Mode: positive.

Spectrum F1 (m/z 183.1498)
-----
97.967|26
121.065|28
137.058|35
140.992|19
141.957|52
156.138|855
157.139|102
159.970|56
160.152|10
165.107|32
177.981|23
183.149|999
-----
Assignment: Neutral losses: HCN to 156.138. Ion C10H19N2O+, likely [M+H]+ of C10H18N2O; structure open. This scan alone may not settle the call. It comes off at 202 s.

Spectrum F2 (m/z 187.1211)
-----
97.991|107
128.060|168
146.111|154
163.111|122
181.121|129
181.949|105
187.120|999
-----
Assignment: Tentative composition C10H16N2Na+. Another ion of the same compound would help confirm this. It comes off at 259 s.

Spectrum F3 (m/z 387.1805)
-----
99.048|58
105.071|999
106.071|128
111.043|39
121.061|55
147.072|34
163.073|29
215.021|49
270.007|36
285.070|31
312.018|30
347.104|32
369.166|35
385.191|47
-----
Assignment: Ion C22H27O6+, likely [M+H]+ of C22H26O6; structure open. This scan alone may not settle the call. It comes off at 287 s.
Possible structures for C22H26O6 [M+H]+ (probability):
  Cc1ccc(C2OC3COC(c4ccc(C)cc4)OC3C(C(O)CO)O2)cc1, p=42%
  Cc1ccccc1C1OC2COC(c3ccccc3C)OC2C(C(O)CO)O1, p=6%
  Cc1ccc(C2OCC(C3OC(c4ccc(C)cc4)OC3C(O)CO)O2)cc1, p=3%
  Cc1ccc(C2OCC(C(O)C(O)C3COC(c4ccc(C)cc4)O3)O2)cc1, p=3%
  other, p=46%

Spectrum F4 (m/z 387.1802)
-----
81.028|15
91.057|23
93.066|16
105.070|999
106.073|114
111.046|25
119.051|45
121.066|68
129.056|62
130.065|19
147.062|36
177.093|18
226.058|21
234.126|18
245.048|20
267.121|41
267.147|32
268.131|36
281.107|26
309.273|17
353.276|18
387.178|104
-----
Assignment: Ion C22H27O6+, likely [M+H]+ of C22H26O6; structure open. This scan alone may not settle the call. It comes off at 288 s.
Possible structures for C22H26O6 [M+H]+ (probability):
  Cc1ccc(C2OC3COC(c4ccc(C)cc4)OC3C(C(O)CO)O2)cc1, p=42%
  Cc1ccccc1C1OC2COC(c3ccccc3C)OC2C(C(O)CO)O1, p=6%
  Cc1ccc(C2OCC(C3OC(c4ccc(C)cc4)OC3C(O)CO)O2)cc1, p=3%
  Cc1ccc(C2OCC(C(O)C(O)C3COC(c4ccc(C)cc4)O3)O2)cc1, p=3%
  other, p=46%

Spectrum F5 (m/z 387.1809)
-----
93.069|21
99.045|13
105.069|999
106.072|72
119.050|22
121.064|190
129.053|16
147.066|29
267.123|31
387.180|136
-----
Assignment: Peaks explained: 121.064 C8H9O+, 105.069 C8H9+. Tentatively Cc1ccc(C2OC3COC(c4ccc(C)cc4)OC3C(C(O)CO)O2)cc1 (C22H26O6, [M+H]+). It comes off at 291 s.
Possible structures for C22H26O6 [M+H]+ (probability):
  Cc1ccc(C2OC3COC(c4ccc(C)cc4)OC3C(C(O)CO)O2)cc1, p=51%
  Cc1ccc(C2OCC(C3OC(c4ccc(C)cc4)OC3C(O)CO)O2)cc1, p=5%
  Cc1ccc(C2OCC(C(O)C(O)C3COC(c4ccc(C)cc4)O3)O2)cc1, p=4%
  other, p=40%

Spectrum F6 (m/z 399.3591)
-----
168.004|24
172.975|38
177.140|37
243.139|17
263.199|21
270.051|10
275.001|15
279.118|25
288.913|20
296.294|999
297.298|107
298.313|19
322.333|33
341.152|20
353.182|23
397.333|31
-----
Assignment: Likely pendecamaine, CCCCCCCCCCCCCCCC(=O)NCCC[N+](C)(C)CC(=O)[O-] or a close isomer (C23H46N2O3, [M+H]+). This scan alone may not settle the call. It comes off at 350 s.
Possible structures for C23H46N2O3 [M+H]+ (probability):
  pendecamaine, CCCCCCCCCCCCCCCC(=O)NCCC[N+](C)(C)CC(=O)[O-], p=76%
  other, p=24%

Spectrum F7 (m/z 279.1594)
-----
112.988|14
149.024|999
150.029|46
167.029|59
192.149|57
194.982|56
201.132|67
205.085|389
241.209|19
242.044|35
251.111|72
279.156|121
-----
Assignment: Main product ions: 205.085 C12H13O3+, 149.024 C8H5O3+. Ion C16H23O4+, likely [M+H]+ of C16H22O4; structure open. It comes off at 375 s.
Possible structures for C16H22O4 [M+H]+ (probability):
  Dibutyl phthalate, CCCCOC(=O)c1ccccc1C(=O)OCCCC, p=12%
  other, p=88%

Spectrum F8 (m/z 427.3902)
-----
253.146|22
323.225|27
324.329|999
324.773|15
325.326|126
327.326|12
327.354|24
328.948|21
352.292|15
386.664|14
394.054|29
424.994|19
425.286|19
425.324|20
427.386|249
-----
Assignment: Tentative composition C25H51N2O3+. This scan alone may not settle the call. Much of the strong signal is not assigned to this ion. It comes off at 385 s.

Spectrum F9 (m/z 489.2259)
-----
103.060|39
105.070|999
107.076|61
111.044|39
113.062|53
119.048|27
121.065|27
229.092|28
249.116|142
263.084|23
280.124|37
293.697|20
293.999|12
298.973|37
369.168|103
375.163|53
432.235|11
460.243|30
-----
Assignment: Tentative composition C30H33O6+. Another ion of the same compound would help confirm this. It comes off at 411 s.

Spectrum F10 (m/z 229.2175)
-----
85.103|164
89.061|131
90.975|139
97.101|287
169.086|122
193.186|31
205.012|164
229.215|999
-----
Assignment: The ion is C14H29O2+. This scan alone may not settle the call. It comes off at 416 s.

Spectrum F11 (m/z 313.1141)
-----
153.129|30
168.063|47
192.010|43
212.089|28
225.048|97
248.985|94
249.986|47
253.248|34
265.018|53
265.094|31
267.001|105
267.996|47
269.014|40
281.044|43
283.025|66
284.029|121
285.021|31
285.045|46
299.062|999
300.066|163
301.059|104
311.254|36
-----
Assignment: Likely siloxane background ion. It comes off at 424 s.

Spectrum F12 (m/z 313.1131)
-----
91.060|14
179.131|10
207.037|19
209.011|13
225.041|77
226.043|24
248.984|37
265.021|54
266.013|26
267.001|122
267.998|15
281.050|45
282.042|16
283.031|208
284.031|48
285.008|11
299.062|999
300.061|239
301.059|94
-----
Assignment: Likely siloxane background ion. It comes off at 425 s.

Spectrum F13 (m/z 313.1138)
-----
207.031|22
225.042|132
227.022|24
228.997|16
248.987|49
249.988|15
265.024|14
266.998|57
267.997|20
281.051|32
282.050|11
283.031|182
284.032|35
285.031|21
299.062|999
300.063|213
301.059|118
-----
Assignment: Likely siloxane background ion. It comes off at 425 s.

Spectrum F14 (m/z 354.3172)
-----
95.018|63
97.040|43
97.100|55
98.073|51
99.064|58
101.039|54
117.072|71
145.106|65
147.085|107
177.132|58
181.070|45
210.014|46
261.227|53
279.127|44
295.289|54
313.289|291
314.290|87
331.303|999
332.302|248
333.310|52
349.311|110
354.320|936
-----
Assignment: Fragments with one fitting formula: 101.039 C8H5+, 97.100 C7H13+. No confident formula. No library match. It comes off at 474 s.

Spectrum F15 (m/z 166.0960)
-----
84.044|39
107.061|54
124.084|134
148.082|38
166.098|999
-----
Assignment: Tentative composition C8H12N3O+. This scan alone may not settle the call. It comes off at 487 s.

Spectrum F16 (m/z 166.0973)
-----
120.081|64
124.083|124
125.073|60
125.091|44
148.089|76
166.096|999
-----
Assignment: Tentative composition C8H12N3O+. It comes off at 492 s.

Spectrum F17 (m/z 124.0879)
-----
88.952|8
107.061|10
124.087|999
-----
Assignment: Neutral losses: NH3 to 107.061. Ion C6H10N3+, likely [M+H]+ of C6H9N3; structure open. This scan alone may not settle the call. It comes off at 496 s.
Possible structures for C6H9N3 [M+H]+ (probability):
  2-amino-4,6-dimethylpyrimidine, Cc1cc(C)nc(N)n1, p=36%
  2,5-dimethylpyrimidin-4-amine, Cc1ncc(C)c(N)n1, p=3%
  other, p=61%

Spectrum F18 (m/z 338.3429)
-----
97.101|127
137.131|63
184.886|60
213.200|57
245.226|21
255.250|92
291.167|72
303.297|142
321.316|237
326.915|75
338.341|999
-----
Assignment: Neutral losses: NH3 to 321.316. Tentative composition C22H44NO+. It comes off at 496 s.

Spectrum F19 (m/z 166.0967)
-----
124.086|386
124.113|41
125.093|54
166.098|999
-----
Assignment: Neutral losses: C2H2O to 124.086. Tentative composition C8H12N3O+. It comes off at 497 s.

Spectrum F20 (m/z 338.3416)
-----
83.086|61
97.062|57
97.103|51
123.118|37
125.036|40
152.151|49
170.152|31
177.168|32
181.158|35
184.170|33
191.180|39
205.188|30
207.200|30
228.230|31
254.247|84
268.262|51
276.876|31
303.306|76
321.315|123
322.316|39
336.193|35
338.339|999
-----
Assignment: Neutral losses: NH3 to 321.315, H2O + NH3 to 303.306. Likely the lipid FA 22:1 amide (C22H43NO, [M+H]+). It comes off at 498 s.

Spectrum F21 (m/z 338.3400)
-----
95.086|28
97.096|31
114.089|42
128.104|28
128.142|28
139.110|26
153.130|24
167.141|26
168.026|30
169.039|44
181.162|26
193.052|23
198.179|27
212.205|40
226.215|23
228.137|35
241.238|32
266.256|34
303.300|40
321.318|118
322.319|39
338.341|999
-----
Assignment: Tentative composition C22H44NO+. It comes off at 499 s.

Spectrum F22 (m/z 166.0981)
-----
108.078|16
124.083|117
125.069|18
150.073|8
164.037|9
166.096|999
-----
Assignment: Tentative composition C8H12N3O+. This scan alone may not settle the call. It comes off at 515 s.

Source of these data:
Instrument: maXis
Run type: blank
Data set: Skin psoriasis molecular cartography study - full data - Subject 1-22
Tags: Skin, Psoriasis
MassIVE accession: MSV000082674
